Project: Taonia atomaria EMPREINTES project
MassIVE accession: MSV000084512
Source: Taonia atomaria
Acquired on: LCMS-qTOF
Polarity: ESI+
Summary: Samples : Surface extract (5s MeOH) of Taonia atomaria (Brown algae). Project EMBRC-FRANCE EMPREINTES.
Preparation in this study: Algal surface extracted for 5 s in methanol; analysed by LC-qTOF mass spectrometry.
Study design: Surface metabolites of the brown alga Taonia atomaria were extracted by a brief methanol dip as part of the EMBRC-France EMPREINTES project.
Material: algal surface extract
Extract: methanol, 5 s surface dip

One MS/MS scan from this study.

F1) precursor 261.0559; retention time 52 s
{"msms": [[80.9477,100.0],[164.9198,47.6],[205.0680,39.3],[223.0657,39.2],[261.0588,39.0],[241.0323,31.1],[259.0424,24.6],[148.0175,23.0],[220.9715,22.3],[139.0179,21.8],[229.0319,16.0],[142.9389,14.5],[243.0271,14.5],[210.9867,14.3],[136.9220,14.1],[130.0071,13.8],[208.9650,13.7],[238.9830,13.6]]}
Losses from the precursor: CH4O to 229.0319. No confident formula. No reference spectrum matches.
